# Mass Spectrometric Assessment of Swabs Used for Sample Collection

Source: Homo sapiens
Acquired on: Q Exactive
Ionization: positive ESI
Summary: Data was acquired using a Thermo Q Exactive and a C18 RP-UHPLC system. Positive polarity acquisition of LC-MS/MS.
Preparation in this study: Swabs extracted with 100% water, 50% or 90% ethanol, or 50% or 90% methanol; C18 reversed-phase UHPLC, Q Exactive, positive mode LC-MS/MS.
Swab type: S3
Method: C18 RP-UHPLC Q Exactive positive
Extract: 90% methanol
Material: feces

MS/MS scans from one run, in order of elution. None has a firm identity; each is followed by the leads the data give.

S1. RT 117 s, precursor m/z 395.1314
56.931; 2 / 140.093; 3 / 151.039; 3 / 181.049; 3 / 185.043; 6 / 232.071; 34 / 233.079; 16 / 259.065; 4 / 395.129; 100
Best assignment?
Losses from the precursor: C6H10O5 to 233.079. Low-mass fragments fit 140.093 C5H10N5+. No confident formula. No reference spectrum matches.

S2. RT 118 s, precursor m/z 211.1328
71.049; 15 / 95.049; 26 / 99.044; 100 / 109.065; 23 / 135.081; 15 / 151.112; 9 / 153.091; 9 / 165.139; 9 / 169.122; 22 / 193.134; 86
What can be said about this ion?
Ion C12H19O3+, likely [M+H]+ of C12H18O3; structure open.
Peak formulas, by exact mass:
- 71.049 C4H7O+
- 95.049 C6H7O+
- 99.044 C5H7O2+
- 109.065 C7H9O+
- 135.081 C9H11O+ (loss of C3H8O2)
- 151.112 C10H15O+ (loss of C2H4O2)
- 153.091 C9H13O2+ (loss of C3H6O)
- 169.122 C10H17O2+ (loss of C2H2O)

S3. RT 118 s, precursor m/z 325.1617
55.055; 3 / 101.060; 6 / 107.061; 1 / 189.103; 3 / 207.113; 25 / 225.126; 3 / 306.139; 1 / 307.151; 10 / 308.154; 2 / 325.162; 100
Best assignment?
Ion formula probably C15H26NaO6+. This scan alone may not settle the call.

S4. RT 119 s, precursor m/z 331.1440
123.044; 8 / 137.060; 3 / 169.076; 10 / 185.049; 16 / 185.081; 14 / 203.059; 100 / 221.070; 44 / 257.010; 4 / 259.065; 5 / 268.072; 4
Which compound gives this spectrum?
Low-mass fragments fit 123.044 C7H7O2+. Formula candidates: C12H29O6P2+ (score 0.10, explains 63%). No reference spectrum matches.

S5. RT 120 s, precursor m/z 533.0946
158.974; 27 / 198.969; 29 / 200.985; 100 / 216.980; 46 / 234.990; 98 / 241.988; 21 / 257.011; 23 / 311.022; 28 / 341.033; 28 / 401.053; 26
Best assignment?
Losses from the precursor: C5H8O4 to 401.053. No confident formula. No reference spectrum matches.

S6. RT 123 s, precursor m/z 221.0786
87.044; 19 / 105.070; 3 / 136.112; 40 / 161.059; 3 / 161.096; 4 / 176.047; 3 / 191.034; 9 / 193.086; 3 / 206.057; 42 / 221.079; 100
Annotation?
Ion formula probably C10H14NaO4+. This spectrum alone may not be enough to confirm it.

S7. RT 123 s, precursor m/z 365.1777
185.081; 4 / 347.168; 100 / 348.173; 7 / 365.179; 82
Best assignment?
Losses from the precursor: H2O to 347.168. Formula candidates: C20H29O4S+ (score 0.49, explains 84%). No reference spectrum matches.

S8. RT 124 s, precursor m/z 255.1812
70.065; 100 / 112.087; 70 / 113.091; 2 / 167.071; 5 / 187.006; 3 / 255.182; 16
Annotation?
Ion formula probably C12H23N4O2+.
Peak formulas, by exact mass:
- 70.065 C4H8N+
- 112.087 C5H10N3+
- 255.182 C12H23N4O2+ precursor

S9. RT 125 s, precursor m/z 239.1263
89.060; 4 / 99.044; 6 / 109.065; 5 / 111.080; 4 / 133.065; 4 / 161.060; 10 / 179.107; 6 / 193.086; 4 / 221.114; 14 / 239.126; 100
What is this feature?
Losses from the precursor: C2H6O to 193.086. Low-mass fragments fit 111.080 C7H11O+, 109.065 C7H9O+, 99.044 C5H7O2+, 89.060 C4H9O2+. No confident formula. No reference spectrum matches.

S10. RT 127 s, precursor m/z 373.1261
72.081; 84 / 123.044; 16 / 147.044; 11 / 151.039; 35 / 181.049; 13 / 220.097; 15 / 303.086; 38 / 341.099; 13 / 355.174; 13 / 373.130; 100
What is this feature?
Low-mass fragments fit 123.044 C7H7O2+, 72.081 C4H10N+. No confident formula. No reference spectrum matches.

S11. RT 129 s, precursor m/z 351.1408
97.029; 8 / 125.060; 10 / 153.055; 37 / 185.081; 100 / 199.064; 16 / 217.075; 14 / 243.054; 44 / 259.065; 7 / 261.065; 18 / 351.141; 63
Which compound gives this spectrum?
Low-mass fragments fit 153.055 C8H9O3+, 125.060 C7H9O2+, 97.029 C5H5O2+. No confident formula. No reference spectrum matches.

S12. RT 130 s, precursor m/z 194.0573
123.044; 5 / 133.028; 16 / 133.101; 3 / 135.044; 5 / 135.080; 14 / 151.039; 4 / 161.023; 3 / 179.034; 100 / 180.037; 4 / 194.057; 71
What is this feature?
Reads as calcium adduct ion (CaC4H14N2O4+).

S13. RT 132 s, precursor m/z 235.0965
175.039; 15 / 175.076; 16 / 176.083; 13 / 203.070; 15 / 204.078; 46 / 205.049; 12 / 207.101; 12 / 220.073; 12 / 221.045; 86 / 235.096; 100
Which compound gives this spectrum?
Ion formula C13H15O4+; adduct and structure open.
Possible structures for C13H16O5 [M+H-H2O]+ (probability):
- 15% Methyl 3,4,5-trimethoxycinnamate, COC(=O)C=Cc1cc(OC)c(OC)c(OC)c1
- 85% not listed
Peak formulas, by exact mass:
- 175.039 C10H7O3+ (loss of C3H8O)
- 175.076 C11H11O2+ (loss of C2H4O2)
- 176.083 C11H12O2+•
- 203.070 C12H11O3+ (loss of CH4O)
- 204.078 C12H12O3+•
- 205.049 C11H9O4+ (loss of C2H6)
- 207.101 C12H15O3+ (loss of CO)
- 220.073 C12H12O4+•
- 235.096 C13H15O4+ precursor

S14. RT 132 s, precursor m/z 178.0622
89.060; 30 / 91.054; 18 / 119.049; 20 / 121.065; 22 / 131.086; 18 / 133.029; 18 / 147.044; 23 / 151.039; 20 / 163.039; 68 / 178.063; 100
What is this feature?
Low-mass fragments fit 121.065 C8H9O+, 89.060 C4H9O2+. No confident formula. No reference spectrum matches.

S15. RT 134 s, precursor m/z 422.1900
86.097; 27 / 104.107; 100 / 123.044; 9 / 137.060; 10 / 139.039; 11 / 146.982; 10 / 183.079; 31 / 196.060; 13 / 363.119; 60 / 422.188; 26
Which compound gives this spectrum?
A weak lead: LPC 8:0;O, C16H34NO8P, [M+Na]+.
Peak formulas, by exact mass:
- 86.097 C5H12N+
- 104.107 C5H14NO+
- 123.044 C7H7O2+
- 137.060 C8H9O2+
- 139.039 C7H7O3+
- 146.982 C2H5NaO4P+
- 196.060 C9H10NO4+
- 363.119 C13H25NaO8P+ (loss of C3H9N)
- 422.188 C16H34NNaO8P+ precursor
